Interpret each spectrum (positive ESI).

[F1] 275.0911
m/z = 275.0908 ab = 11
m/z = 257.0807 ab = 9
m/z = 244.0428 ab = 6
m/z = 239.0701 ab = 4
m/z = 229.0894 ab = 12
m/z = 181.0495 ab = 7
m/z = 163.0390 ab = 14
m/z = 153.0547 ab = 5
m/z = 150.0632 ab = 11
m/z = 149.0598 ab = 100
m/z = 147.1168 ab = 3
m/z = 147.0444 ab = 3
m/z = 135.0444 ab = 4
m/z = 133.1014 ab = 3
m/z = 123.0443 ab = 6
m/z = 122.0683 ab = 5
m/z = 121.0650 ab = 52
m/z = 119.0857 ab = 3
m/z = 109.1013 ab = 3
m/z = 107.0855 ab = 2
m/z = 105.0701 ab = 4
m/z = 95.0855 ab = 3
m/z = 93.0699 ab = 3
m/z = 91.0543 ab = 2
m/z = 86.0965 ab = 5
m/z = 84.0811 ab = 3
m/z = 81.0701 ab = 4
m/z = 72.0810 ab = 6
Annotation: Tentatively 5'-Hydroxy-O-desmethylangolensin, CC(C(=O)c1cc(O)c(O)cc1O)c1ccc(O)cc1 or a related isomer (C15H14O5, [M+H]+). Confidence 0.51. RT 3.5 min.
Fragment ions: 105.0701 C8H9+ (loss of C7H6O5) | 121.0650 C8H9O+ (loss of C7H6O4) | 123.0443 C7H7O2+ (loss of C8H8O3) | 135.0444 C8H7O2+ (loss of C7H8O3) | 149.0598 C9H9O2+ (loss of C6H6O3) | 153.0547 C8H9O3+ (loss of C7H6O2) | 163.0390 C9H7O3+ (loss of C6H8O2) | 181.0495 C9H9O4+ (loss of C6H6O) | 257.0807 C15H13O4+ (loss of H2O) | 275.0908 precursor
Ranked candidates for C15H14O5 [M+H]+: 0.27 6'-Hydroxy-O-desmethylangolensin, CC(C(=O)c1c(O)cc(O)cc1O)c1ccc(O)cc1 | 0.17 3'-Hydroxy-O-desmethylangolensin, CC(C(=O)c1ccc(O)c(O)c1O)c1ccc(O)cc1 | 0.14 5'-Hydroxy-O-desmethylangolensin, CC(C(=O)c1cc(O)c(O)cc1O)c1ccc(O)cc1 | 0.04 2,5-dihydroxy-4-[1-(4-hydroxyphenyl)ethyl]benzoic acid, CC(c1ccc(O)cc1)c1cc(O)c(C(=O)O)cc1O | 0.38 other

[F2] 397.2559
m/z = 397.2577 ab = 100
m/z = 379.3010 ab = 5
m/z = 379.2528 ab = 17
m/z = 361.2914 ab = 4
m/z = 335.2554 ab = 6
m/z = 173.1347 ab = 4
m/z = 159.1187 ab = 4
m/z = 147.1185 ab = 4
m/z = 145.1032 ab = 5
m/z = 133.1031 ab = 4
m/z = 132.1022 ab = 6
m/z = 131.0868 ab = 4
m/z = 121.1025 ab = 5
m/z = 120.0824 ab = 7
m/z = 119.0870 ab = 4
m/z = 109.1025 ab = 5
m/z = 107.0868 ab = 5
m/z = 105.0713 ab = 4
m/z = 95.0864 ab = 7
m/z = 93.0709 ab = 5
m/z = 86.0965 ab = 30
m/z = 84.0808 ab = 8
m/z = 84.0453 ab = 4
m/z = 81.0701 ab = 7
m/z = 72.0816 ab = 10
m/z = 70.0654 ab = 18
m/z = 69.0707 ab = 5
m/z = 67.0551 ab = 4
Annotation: Fragments with one fitting formula: 131.0868 C10H11+, 121.1025 C9H13+, 109.1025 C8H13+, 107.0868 C8H11+, 95.0864 C7H11+, 93.0709 C7H9+, 86.0965 C5H12N+, 84.0808 C5H10N+, 84.0453 C4H6NO+, 81.0701 C6H9+, 72.0816 C4H10N+, 70.0654 C4H8N+, 69.0707 C5H9+, 67.0551 C5H7+. Often a marker: 86.0965 (leucine or isoleucine immonium), 84.0808 (lysine or pipecolate immonium), 70.0654 (proline immonium); isomers are possible. RT 3.5 min.

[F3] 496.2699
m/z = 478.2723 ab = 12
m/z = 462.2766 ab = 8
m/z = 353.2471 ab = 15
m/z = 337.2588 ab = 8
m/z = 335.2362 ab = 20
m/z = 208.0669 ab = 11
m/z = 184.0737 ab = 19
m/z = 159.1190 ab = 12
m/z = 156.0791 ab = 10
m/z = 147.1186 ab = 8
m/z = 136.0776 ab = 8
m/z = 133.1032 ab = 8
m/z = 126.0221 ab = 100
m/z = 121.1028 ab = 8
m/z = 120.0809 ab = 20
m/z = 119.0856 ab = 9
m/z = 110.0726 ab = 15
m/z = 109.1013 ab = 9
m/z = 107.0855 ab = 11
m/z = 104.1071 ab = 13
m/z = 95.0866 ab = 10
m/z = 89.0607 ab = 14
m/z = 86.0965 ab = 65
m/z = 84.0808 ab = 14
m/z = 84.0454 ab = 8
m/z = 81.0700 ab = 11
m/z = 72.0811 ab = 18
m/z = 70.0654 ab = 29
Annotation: Tentatively CC(CCC(=O)NCCS(=O)(=O)O)C1CCC2C3C(O)CC4CC(=O)CCC4(C)C3CC(O)C12C or a related isomer (C26H43NO7S, [M+H-H2O]+). This scan alone may not settle the call. Confidence 0.60. RT 3.5 min.
Fragment ions: 70.0654 C4H8N+ | 72.0811 C4H10N+ | 81.0700 C6H9+ | 84.0454 C4H6NO+ | 84.0808 C5H10N+ | 86.0965 C5H12N+ | 95.0866 C7H11+ | 104.1071 C5H14NO+ | 107.0855 C8H11+ | 109.1013 C8H13+ | 119.0856 C9H11+ | 120.0809 C8H10N+ | 126.0221 C2H8NO3S+ | 159.1190 C9H19S+ | 335.2362 C24H31O+ (loss of C2H11NO5S) | 353.2471 C24H33O2+ (loss of C2H9NO4S)
Ranked candidates: 0.08 CC(CCC(=O)NCCS(=O)(=O)O)C1CCC2C3CCC4CC(=O)CCC4(C)C3=CC(O)C12C as [M+H]+ (in silico) | 0.07 CC(CCC(=O)NCCS(=O)(=O)O)C1CCC2C3C(O)CC4CC(=O)CCC4(C)C3CC(O)C12C as [M+H-H2O]+ | 0.85 other

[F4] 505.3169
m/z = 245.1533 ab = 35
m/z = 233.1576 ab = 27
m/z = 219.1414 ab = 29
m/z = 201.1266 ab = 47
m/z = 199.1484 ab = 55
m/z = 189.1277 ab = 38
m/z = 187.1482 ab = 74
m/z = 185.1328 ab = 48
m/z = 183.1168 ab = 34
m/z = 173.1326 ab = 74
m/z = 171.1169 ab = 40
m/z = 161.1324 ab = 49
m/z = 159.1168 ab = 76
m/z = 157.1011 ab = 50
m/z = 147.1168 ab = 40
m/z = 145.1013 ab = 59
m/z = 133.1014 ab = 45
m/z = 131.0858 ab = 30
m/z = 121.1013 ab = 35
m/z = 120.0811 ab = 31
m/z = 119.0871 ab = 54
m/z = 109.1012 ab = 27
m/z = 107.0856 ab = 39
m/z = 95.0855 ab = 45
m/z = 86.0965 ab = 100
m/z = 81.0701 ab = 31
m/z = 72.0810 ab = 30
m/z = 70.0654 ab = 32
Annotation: Formula candidates: C30H41N4O3+ (score 0.18, explains 95%). Fragments with one fitting formula: 173.1326 C13H17+, 171.1169 C13H15+, 161.1324 C12H17+, 159.1168 C12H15+, 157.1011 C12H13+, 147.1168 C11H15+, 145.1013 C11H13+, 133.1014 C10H13+, 131.0858 C10H11+, 121.1013 C9H13+, 120.0811 C8H10N+, 109.1012 C8H13+, 107.0856 C8H11+, 95.0855 C7H11+, 86.0965 C5H12N+, 81.0701 C6H9+, 72.0810 C4H10N+, 70.0654 C4H8N+. Often a marker: 120.0811 (phenylalanine immonium), 86.0965 (leucine or isoleucine immonium), 70.0654 (proline immonium); isomers are possible. RT 3.5 min.

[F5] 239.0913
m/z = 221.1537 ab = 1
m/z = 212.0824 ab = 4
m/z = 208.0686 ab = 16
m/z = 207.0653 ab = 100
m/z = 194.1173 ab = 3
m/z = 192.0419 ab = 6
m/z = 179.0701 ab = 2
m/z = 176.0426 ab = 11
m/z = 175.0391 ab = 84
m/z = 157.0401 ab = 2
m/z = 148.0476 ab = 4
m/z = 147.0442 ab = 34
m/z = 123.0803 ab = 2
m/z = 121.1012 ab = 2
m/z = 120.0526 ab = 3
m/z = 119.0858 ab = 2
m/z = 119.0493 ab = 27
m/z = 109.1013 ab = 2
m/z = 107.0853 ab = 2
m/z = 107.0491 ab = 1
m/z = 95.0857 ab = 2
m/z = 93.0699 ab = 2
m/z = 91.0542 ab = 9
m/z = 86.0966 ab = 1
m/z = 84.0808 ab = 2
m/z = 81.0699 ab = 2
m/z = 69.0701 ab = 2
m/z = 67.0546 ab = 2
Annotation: Likely Methyl sinapate, COC(=O)C=Cc1cc(OC)c(O)c(OC)c1 (C12H14O5, [M+H]+). Class: Cinnamic acids and derivatives. Confidence 0.75. RT 3.5 min.
Fragment ions: 91.0542 C7H7+ benzyl/tropylium | 119.0493 C8H7O+ (loss of C4H8O4) | 147.0442 C9H7O2+ coumaroyl acylium | 175.0391 C10H7O3+ (loss of C2H8O2) | 207.0653 C11H11O4+ (loss of CH4O)
Ranked candidates for C12H14O5 [M+H]+: 0.75 Methyl sinapate, COC(=O)C=Cc1cc(OC)c(O)c(OC)c1 | 0.07 methyl 5-hydroxy-4-methoxy-2-(1-methoxyethenyl)benzoate, C=C(OC)c1cc(OC)c(O)cc1C(=O)OC | 0.18 other

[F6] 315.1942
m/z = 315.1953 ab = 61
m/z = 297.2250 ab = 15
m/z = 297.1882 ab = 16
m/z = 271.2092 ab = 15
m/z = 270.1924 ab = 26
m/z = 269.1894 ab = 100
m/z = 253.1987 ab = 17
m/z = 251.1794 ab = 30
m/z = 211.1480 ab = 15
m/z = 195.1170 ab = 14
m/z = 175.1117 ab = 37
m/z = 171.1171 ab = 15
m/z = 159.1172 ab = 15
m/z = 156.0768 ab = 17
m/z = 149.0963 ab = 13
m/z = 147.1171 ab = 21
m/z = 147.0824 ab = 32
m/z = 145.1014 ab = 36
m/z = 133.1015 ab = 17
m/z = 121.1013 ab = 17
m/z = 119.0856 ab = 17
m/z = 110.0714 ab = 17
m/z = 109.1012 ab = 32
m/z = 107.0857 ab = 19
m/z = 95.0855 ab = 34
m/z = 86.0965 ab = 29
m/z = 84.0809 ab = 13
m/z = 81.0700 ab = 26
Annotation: Mass differences fit CH2O2 to 269.1894, CH2O2 + H2O to 251.1794. Fragments with one fitting formula: 171.1171 C13H15+, 159.1172 C12H15+, 147.1171 C11H15+, 145.1014 C11H13+, 133.1015 C10H13+, 121.1013 C9H13+, 119.0856 C9H11+, 109.1012 C8H13+, 107.0857 C8H11+, 95.0855 C7H11+, 86.0965 C5H12N+, 84.0809 C5H10N+, 81.0700 C6H9+. Often a marker: 86.0965 (leucine or isoleucine immonium); isomers are possible. RT 3.5 min.

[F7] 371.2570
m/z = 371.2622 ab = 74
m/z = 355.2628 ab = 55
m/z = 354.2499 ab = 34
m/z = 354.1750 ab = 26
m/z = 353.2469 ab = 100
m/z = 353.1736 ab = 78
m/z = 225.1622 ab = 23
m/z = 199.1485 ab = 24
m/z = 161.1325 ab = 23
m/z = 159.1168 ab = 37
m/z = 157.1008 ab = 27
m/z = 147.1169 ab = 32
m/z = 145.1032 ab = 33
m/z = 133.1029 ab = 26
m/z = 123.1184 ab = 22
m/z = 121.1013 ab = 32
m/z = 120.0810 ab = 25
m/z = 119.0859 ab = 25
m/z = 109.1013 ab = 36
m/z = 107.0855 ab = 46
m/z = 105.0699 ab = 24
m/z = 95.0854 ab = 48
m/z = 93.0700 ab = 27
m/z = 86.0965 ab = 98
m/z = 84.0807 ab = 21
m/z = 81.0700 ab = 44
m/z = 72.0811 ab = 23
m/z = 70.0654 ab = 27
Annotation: Mass differences fit H2O to 353.2469. Fragments with one fitting formula: 161.1325 C12H17+, 159.1168 C12H15+, 157.1008 C12H13+, 147.1169 C11H15+, 121.1013 C9H13+, 120.0810 C8H10N+, 119.0859 C9H11+, 109.1013 C8H13+, 107.0855 C8H11+, 105.0699 C8H9+, 95.0854 C7H11+, 93.0700 C7H9+, 86.0965 C5H12N+, 84.0807 C5H10N+, 81.0700 C6H9+, 72.0811 C4H10N+, 70.0654 C4H8N+. Often a marker: 120.0810 (phenylalanine immonium), 86.0965 (leucine or isoleucine immonium), 84.0807 (lysine or pipecolate immonium); isomers are possible. RT 3.5 min.

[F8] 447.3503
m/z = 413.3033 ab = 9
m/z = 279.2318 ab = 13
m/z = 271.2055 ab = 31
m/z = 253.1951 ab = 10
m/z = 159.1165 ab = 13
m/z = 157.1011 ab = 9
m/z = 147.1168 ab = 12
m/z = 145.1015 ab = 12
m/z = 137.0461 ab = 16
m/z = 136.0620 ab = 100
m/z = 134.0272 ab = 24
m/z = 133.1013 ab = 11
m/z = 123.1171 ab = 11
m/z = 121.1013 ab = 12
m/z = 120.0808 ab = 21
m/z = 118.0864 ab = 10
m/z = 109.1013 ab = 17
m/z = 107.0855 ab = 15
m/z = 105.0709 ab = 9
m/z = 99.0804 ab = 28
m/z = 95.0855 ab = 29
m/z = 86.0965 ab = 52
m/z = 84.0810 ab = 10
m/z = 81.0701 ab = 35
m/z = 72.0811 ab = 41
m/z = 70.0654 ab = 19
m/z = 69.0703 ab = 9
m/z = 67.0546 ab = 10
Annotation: Fragments with one fitting formula: 159.1165 C12H15+, 157.1011 C12H13+, 147.1168 C11H15+, 145.1015 C11H13+, 133.1013 C10H13+, 123.1171 C9H15+, 121.1013 C9H13+, 120.0808 C8H10N+, 118.0864 C5H12NO2+, 109.1013 C8H13+, 107.0855 C8H11+, 105.0709 C8H9+, 95.0855 C7H11+, 86.0965 C5H12N+, 84.0810 C5H10N+, 81.0701 C6H9+, 72.0811 C4H10N+, 70.0654 C4H8N+, 69.0703 C5H9+, 67.0546 C5H7+. Often a marker: 120.0808 (phenylalanine immonium), 86.0965 (leucine or isoleucine immonium), 70.0654 (proline immonium); isomers are possible. RT 3.5 min.

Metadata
Organism: Mus musculus
Instrument: Q-Exactive
Preparation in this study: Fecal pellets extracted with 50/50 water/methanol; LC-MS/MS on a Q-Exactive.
Material: feces
Time: collection 1
Genotype: LDLR knockout
Extract: 50/50 water/methanol
Dose: 6 weeks
Treatment: room air control
Setting: On counter
Latitude and longitude as deposited: 32.84 N, 117.26 W
Cage: 7
Medium: high-fat diet
Project: Mouse Fecal Metabolites
MassIVE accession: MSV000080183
